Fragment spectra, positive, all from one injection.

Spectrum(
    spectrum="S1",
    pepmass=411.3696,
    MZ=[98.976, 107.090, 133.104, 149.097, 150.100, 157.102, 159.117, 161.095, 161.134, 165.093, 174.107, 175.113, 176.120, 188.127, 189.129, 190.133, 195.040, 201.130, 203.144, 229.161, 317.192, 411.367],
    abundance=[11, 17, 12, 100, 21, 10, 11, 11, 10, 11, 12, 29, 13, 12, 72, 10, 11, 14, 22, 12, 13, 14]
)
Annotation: Low-mass fragments fit 159.117 C12H15+, 157.102 C12H13+. Retention 552 s.

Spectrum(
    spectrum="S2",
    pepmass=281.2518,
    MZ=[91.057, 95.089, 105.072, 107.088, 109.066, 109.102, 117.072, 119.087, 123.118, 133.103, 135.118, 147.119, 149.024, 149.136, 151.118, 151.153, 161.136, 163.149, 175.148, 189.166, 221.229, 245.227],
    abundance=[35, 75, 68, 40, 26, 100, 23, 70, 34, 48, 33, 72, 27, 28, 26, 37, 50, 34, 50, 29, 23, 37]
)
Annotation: Neutral losses: C2H4O2 to 221.229. Retention 581 s.

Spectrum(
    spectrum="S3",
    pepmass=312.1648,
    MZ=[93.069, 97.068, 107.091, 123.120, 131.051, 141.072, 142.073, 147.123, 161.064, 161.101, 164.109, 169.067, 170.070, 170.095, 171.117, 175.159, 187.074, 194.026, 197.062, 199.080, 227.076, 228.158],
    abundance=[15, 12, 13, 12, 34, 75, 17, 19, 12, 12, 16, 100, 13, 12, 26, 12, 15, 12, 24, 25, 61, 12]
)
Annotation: Low-mass fragments fit 147.123 C5H15N4O+, 93.069 C7H9+. Retention 519 s.

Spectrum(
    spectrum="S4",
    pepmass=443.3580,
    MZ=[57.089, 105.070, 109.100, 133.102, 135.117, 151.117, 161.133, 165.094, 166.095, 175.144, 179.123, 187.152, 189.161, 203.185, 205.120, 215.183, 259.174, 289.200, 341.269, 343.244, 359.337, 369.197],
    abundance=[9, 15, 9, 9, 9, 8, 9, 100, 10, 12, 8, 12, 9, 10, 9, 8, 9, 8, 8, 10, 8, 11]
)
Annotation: Low-mass fragments fit 161.133 C12H17+, 135.117 C10H15+, 105.070 C8H9+. Retention 536 s.

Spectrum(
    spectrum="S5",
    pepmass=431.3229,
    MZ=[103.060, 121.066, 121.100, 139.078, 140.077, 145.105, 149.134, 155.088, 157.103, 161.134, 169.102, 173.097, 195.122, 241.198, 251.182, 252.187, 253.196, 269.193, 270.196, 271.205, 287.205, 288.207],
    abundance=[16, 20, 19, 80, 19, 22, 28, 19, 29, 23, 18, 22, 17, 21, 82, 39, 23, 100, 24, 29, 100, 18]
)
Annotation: Not annotated. Retention 585 s.

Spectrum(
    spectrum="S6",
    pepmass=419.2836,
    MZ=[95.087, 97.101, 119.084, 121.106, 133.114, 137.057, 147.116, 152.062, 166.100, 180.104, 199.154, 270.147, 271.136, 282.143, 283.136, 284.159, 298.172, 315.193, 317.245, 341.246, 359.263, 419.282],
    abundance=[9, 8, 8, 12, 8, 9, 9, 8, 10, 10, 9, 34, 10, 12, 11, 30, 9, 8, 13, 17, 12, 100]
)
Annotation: Neutral losses: C2H4O2 to 359.263. Low-mass fragments fit 97.101 C7H13+, 95.087 C7H11+. Retention 571 s.

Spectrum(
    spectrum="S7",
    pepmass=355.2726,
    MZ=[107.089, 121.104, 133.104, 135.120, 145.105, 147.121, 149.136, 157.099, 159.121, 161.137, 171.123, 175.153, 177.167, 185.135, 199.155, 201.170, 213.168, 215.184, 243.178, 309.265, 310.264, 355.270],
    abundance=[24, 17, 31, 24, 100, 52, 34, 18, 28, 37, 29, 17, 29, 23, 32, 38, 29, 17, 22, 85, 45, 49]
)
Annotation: Neutral losses: CH2O2 to 309.265. Retention 473 s.

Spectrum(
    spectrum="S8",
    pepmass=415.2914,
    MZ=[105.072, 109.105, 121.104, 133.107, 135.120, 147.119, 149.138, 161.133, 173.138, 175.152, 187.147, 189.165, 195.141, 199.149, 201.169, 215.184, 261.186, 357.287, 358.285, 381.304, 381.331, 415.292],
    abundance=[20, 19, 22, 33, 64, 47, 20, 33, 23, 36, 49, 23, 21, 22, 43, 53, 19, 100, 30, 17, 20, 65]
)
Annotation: Neutral losses: H2S to 381.304. Low-mass fragments fit 173.138 C7H17N4O+, 161.133 C12H17+, 149.138 C5H17N4O+. Retention 466 s.

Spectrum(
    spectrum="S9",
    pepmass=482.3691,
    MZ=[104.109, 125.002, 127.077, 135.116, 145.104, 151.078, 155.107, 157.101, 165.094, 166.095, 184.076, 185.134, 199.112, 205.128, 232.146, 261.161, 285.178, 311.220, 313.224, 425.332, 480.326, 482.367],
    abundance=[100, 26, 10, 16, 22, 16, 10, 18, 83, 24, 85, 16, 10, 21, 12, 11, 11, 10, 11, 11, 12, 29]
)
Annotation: Low-mass fragments fit 157.101 C12H13+, 135.116 C10H15+. Retention 564 s.

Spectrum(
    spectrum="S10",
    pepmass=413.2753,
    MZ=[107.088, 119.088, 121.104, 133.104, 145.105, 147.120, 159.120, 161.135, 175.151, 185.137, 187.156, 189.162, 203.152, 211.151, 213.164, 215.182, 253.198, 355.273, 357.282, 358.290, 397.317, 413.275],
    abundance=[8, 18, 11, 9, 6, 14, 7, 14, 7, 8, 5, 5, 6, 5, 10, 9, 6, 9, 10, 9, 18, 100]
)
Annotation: Unknown. Retention 509 s.

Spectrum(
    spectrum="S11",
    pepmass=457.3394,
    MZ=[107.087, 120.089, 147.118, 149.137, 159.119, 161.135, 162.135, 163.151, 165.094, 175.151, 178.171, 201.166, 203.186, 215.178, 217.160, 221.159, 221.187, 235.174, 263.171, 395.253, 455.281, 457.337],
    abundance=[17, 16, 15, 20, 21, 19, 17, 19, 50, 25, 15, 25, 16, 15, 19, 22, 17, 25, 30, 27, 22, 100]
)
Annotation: Not annotated. Retention 564 s.

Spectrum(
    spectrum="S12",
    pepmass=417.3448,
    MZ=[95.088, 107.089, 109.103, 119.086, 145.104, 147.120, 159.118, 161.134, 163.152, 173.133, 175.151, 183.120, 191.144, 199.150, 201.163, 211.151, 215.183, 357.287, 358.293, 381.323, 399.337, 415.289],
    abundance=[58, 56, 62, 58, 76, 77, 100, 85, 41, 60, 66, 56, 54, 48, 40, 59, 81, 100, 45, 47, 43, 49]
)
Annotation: Neutral losses: 2 H2O to 381.323. Low-mass fragments fit 173.133 C13H17+, 119.086 C9H11+. Retention 463 s.

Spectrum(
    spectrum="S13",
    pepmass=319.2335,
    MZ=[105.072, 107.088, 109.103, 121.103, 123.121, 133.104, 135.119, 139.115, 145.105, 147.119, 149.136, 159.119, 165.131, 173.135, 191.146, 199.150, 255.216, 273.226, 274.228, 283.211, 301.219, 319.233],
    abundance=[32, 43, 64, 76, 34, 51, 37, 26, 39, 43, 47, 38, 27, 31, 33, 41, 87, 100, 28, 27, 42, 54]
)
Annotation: Neutral losses: 2 H2O to 283.211, CH2O2 to 273.226, CH2O2 + H2O to 255.216. Retention 494 s.

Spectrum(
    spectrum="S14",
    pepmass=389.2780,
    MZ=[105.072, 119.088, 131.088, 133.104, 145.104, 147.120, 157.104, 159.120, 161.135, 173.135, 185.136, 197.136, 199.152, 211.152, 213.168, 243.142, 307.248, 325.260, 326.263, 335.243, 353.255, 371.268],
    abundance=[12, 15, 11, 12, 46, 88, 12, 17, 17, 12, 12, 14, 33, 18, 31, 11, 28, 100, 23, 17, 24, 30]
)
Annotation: Neutral losses: H2O to 371.268, 2 H2O to 353.255, CH2O2 + H2O to 325.260. Retention 482 s.

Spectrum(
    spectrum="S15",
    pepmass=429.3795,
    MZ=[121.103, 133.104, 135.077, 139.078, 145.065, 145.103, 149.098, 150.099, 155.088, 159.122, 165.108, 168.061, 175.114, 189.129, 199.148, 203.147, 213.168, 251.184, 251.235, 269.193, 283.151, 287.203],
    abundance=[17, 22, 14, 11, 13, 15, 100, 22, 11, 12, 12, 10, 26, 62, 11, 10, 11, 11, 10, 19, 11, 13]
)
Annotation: Not annotated. Retention 553 s.

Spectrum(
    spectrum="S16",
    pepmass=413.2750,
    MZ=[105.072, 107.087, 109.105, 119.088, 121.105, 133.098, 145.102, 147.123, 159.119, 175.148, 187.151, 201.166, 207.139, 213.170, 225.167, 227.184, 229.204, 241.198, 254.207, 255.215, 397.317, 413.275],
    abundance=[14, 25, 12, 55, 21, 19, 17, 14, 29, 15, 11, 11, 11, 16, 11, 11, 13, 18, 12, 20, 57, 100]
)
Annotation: Low-mass fragments fit 147.123 C5H15N4O+. Retention 511 s.

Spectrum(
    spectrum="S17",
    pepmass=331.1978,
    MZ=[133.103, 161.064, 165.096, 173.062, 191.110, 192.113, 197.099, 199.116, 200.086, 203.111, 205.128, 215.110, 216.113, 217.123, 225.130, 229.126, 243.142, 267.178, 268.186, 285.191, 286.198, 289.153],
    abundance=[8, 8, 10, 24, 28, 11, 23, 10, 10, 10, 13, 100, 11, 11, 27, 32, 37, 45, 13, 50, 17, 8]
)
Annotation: Neutral losses: CH2O2 to 285.191. Retention 520 s.

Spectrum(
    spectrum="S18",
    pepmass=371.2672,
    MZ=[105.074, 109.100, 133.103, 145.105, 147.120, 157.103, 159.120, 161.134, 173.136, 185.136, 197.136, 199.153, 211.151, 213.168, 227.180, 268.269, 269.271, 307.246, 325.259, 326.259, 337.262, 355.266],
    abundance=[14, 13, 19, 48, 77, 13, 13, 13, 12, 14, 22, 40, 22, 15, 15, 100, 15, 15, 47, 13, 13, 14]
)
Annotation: Not annotated. Retention 481 s.

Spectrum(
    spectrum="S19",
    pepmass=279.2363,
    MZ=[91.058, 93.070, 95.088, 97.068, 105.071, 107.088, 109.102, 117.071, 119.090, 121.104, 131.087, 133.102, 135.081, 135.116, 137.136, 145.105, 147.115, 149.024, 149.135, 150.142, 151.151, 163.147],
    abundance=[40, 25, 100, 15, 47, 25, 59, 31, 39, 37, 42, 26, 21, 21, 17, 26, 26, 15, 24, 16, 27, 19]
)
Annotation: No annotation. Retention 561 s.

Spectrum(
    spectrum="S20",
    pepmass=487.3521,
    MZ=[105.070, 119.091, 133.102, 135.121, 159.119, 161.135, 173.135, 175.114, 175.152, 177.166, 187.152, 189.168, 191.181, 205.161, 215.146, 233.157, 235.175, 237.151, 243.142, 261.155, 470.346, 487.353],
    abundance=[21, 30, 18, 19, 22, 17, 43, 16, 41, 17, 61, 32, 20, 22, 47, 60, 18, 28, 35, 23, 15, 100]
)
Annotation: Low-mass fragments fit 105.070 C8H9+. Retention 499 s.

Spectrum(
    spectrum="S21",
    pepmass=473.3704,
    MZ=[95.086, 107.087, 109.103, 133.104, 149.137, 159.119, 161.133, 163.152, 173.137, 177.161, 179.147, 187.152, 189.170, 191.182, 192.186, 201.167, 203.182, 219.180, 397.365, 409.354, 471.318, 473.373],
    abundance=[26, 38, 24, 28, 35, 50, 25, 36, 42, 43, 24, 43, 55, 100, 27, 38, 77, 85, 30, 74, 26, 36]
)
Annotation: Neutral losses: CH2O2 + H2O to 409.354. Low-mass fragments fit 95.086 C7H11+. Retention 533 s.

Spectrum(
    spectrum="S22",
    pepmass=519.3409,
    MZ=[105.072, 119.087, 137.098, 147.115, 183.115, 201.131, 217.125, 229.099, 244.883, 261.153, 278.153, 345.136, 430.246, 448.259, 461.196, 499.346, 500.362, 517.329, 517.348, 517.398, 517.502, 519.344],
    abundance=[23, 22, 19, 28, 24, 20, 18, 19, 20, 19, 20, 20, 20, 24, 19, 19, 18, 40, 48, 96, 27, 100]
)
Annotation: Unknown. Retention 479 s.

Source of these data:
Listed for the study as a whole: Homo sapiens, Rattus norvegicus
Instrument: maXis
Preparation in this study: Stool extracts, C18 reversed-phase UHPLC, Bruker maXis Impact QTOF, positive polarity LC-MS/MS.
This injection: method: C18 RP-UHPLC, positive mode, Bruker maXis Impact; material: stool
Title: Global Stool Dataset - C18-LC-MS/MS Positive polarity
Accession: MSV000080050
